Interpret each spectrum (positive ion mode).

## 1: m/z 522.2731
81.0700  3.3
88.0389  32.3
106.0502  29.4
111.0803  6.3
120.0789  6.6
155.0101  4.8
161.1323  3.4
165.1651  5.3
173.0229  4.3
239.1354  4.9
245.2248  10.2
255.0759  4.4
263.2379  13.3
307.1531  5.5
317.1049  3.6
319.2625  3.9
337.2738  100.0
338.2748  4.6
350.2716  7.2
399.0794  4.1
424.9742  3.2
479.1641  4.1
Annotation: Small ions: 106.0502 C3H8NO3+, 88.0389 C3H6NO2+. Formula candidates: C24H46NO7P2+ (score 0.22, explains 90%). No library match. Elutes at 6.6 min.

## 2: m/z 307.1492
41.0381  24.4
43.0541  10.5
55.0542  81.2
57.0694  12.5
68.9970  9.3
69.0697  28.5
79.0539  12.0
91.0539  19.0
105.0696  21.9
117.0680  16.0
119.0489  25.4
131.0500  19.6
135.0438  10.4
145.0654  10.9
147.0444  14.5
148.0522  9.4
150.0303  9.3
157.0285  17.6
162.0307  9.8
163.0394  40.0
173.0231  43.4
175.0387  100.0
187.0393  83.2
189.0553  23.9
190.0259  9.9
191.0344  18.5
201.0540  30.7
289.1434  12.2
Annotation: Small ions: 105.0696 C8H9+, 91.0539 C7H7+, 79.0539 C6H7+, 69.0697 C5H9+, 57.0694 C4H9+, 55.0542 C4H7+, 43.0541 C3H7+, 41.0381 C3H5+. Commonly read as 91.0539 (benzyl or tropylium), though other structures fit. No confident formula. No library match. Elutes at 6.6 min.

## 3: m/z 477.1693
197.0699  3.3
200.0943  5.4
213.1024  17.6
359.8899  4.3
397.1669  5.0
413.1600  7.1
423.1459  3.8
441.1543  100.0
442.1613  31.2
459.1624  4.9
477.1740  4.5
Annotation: Formula candidates: C26H23F2N4O3+ (score 0.08, explains 83%). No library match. Elutes at 6.6 min.

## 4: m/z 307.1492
41.0381  14.2 "C3H5+"
43.0540  13.3 "C3H7+"
55.0538  93.8 "C4H7+"
57.0691  14.9 "C4H9+"
69.0691  30.7 "C5H9+"
79.0537  16.9 "C6H7+"
91.0541  15.3 "C7H7+"
95.0845  10.7 "C7H11+"
103.0535  12.5 "C8H7+"
105.0696  23.6 "C8H9+"
119.0495  29.1 "C8H7O+ (C7H17NaO4 lost)"
121.0269  9.5
131.0481  23.3 "C9H7O+ (C6H17NaO4 lost)"
145.0647  15.1 "C10H9O+ (C5H15NaO4 lost)"
147.0437  15.1 "C9H7O2+ (C6H17NaO3 lost)"
150.0314  10.8 "C8H6O3+•"
157.0280  24.3
159.0446  10.5 "C10H7O2+ (C5H17NaO3 lost)"
162.0308  14.5
163.0390  32.9 "C9H7O3+ (C6H17NaO2 lost)"
171.0426  10.9
173.0226  35.9
174.0304  12.7
175.0389  100.0
187.0385  65.4
189.0549  31.9
191.0339  23.9
201.0549  38.0
Annotation: Tentative composition C15H24NaO5+. This spectrum alone may not be enough to confirm it. Confidence 0.53. Elutes at 6.6 min.

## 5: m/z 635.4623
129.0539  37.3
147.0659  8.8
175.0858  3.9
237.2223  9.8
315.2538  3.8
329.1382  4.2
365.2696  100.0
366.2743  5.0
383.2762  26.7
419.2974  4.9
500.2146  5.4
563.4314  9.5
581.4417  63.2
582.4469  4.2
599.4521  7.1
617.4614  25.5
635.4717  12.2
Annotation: Formula candidates: C36H63N2O7+ (score 0.46, explains 78%). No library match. Elutes at 6.6 min.

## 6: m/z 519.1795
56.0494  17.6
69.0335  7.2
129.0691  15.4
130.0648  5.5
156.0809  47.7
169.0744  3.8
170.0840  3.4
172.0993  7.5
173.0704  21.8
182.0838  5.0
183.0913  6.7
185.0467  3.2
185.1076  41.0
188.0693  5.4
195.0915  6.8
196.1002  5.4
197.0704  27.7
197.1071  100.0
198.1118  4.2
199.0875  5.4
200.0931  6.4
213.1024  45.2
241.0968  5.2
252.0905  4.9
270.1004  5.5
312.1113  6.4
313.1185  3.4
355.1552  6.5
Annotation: Small ions: 156.0809 C11H10N+, 130.0648 C9H8N+, 129.0691 C10H9+, 56.0494 C3H6N+. No confident formula. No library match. Elutes at 6.6 min.

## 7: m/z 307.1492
41.0385  17.1 "C3H5+"
43.0540  18.0 "C3H7+"
55.0538  91.0 "C4H7+"
57.0699  12.7 "C4H9+"
67.0539  11.1 "C5H7+"
68.9967  11.3 "C3HO2+"
69.0694  45.1 "C5H9+"
79.0537  11.7 "C6H7+"
81.0698  10.4 "C6H9+"
91.0535  31.9 "C7H7+"
103.0548  16.8 "C8H7+"
105.0699  17.2 "C8H9+"
107.0497  10.7 "C7H7O+"
117.0693  18.6 "C9H9+ (C6H15NaO5 lost)"
119.0482  18.0 "C8H7O+ (C7H17NaO4 lost)"
121.0284  12.6 "C7H5O2+ (C8H19NaO3 lost)"
131.0495  14.3 "C9H7O+ (C6H17NaO4 lost)"
145.0644  15.6 "C10H9O+ (C5H15NaO4 lost)"
147.0443  10.6 "C9H7O2+ (C6H17NaO3 lost)"
157.0274  11.4
159.0443  15.9 "C10H7O2+ (C5H17NaO3 lost)"
163.0398  44.9 "C9H7O3+ (C6H17NaO2 lost)"
173.0226  36.3
175.0395  100.0
187.0388  53.5
189.0551  32.7
191.0334  30.5
201.0543  22.6
Annotation: Tentative composition C15H24NaO5+. This spectrum alone may not be enough to confirm it. Confidence 0.57. Elutes at 6.6 min.

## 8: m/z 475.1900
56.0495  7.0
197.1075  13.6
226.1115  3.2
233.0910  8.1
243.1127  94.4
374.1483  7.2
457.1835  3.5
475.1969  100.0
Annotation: Small ions: 56.0495 C3H6N+. Formula candidates: C20H31N2O11+ (score 0.25, explains 90%). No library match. Elutes at 6.7 min.

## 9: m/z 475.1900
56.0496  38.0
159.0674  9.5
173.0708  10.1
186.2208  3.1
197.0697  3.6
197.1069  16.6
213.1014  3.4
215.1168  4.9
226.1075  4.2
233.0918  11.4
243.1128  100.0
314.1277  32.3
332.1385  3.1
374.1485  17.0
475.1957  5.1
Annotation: Small ions: 56.0496 C3H6N+. Formula candidates: C20H31N2O11+ (score 0.24, explains 92%). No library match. Elutes at 6.7 min.

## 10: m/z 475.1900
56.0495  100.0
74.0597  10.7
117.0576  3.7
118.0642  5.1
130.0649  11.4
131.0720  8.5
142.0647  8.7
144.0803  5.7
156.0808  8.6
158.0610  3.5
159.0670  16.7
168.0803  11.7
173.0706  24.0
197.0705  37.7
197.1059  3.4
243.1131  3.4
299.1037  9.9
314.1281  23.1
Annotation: Small ions: 156.0808 C11H10N+, 144.0803 C10H10N+, 142.0647 C10H8N+, 130.0649 C9H8N+, 74.0597 C3H8NO+, 56.0495 C3H6N+. No confident formula. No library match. Elutes at 6.7 min.

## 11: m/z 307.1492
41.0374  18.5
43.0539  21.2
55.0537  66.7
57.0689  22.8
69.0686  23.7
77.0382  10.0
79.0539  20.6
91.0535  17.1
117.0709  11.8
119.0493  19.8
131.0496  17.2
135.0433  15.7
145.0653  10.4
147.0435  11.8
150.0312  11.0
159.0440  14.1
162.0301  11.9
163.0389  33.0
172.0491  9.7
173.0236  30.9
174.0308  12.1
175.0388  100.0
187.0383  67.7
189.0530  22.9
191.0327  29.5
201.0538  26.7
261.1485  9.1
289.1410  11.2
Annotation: Small ions: 91.0535 C7H7+, 79.0539 C6H7+, 77.0382 C6H5+, 57.0689 C4H9+, 55.0537 C4H7+, 43.0539 C3H7+, 41.0374 C3H5+. Commonly read as 91.0535 (benzyl or tropylium), though other structures fit. No confident formula. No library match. Elutes at 6.7 min.

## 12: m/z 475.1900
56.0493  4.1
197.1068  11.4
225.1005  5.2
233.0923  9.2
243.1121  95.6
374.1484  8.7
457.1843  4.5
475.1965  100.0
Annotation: Formula candidates: C20H31N2O11+ (score 0.19, explains 84%). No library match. Elutes at 6.7 min.

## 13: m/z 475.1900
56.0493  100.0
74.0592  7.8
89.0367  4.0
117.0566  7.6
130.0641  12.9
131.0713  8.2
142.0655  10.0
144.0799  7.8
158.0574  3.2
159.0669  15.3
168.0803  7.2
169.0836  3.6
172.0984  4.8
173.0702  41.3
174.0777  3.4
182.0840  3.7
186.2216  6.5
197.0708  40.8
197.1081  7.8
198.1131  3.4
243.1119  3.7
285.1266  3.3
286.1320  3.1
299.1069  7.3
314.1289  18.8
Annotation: Small ions: 144.0799 C10H10N+, 142.0655 C10H8N+, 74.0592 C3H8NO+, 56.0493 C3H6N+. No confident formula. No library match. Elutes at 6.7 min.

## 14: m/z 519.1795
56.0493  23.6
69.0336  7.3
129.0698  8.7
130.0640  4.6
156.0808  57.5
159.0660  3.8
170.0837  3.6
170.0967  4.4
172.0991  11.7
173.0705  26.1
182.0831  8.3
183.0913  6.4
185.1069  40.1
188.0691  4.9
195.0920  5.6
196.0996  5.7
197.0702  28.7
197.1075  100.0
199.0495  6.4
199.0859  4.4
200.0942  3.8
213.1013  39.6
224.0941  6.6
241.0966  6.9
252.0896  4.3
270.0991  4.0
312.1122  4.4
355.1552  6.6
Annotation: Small ions: 156.0808 C11H10N+, 129.0698 C10H9+, 56.0493 C3H6N+. No confident formula. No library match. Elutes at 6.7 min.

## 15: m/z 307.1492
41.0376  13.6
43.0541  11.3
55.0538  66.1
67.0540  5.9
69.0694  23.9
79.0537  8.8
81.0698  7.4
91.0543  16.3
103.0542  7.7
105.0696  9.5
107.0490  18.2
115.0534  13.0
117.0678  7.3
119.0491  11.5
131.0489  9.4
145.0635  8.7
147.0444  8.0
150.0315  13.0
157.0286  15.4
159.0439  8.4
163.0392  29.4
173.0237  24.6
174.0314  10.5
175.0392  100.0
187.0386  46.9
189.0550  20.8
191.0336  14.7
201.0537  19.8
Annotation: Small ions: 115.0534 C9H7+, 105.0696 C8H9+, 103.0542 C8H7+, 91.0543 C7H7+, 81.0698 C6H9+, 79.0537 C6H7+, 69.0694 C5H9+, 67.0540 C5H7+, 55.0538 C4H7+, 43.0541 C3H7+, 41.0376 C3H5+. Commonly read as 91.0543 (benzyl or tropylium), though other structures fit. No confident formula. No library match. Elutes at 6.7 min.

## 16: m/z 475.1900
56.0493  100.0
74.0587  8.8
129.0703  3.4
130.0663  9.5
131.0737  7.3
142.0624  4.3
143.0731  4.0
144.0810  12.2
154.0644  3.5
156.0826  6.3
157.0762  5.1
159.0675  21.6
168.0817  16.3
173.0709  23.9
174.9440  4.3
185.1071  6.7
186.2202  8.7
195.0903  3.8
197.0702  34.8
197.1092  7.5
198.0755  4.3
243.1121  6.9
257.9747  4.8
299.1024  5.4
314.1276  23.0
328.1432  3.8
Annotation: Small ions: 144.0810 C10H10N+, 56.0493 C3H6N+. No confident formula. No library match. Elutes at 6.7 min.

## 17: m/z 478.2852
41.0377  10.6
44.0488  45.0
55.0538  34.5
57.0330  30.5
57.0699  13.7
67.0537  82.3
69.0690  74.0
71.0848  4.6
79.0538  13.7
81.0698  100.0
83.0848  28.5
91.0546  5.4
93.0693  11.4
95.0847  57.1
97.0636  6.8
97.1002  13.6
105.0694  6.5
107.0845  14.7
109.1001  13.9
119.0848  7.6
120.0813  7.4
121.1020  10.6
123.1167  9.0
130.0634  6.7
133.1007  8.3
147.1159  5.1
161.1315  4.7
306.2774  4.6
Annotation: Small ions: 147.1159 C11H15+, 133.1007 C10H13+, 123.1167 C9H15+, 121.1020 C9H13+, 120.0813 C8H10N+, 119.0848 C9H11+, 105.0694 C8H9+, 97.1002 C7H13+, 95.0847 C7H11+, 93.0693 C7H9+, 91.0546 C7H7+, 83.0848 C6H11+, 81.0698 C6H9+, 79.0538 C6H7+, 69.0690 C5H9+, 67.0537 C5H7+, 57.0699 C4H9+, 57.0330 C3H5O+, 55.0538 C4H7+, 44.0488 C2H6N+, 41.0377 C3H5+. No confident formula. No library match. Elutes at 6.7 min.

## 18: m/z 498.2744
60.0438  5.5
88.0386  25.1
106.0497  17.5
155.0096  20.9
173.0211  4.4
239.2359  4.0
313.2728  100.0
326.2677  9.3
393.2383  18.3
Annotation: Small ions: 106.0497 C3H8NO3+, 88.0386 C3H6NO2+, 60.0438 C2H6NO+. Formula candidates: C22H46NO7P2+ (score 0.09, explains 97%). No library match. Elutes at 6.7 min.

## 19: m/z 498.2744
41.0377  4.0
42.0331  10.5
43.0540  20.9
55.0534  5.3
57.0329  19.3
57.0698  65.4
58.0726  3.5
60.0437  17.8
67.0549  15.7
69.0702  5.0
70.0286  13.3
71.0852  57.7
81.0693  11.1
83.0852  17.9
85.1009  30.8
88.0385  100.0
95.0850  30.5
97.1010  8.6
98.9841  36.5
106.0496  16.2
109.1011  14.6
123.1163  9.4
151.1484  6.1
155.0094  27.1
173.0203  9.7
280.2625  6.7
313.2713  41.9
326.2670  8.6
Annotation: Small ions: 151.1484 C11H19+, 123.1163 C9H15+, 109.1011 C8H13+, 106.0496 C3H8NO3+, 97.1010 C7H13+, 95.0850 C7H11+, 88.0385 C3H6NO2+, 85.1009 C6H13+, 83.0852 C6H11+, 81.0693 C6H9+, 71.0852 C5H11+, 70.0286 C3H4NO+, 67.0549 C5H7+, 60.0437 C2H6NO+, 57.0698 C4H9+, 57.0329 C3H5O+, 55.0534 C4H7+, 43.0540 C3H7+, 42.0331 C2H4N+. No confident formula. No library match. Elutes at 6.7 min.

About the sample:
Sample origin: Penicillium atrosanguineum
Instrument: 6545 Q-TOF LC/MS
Preparation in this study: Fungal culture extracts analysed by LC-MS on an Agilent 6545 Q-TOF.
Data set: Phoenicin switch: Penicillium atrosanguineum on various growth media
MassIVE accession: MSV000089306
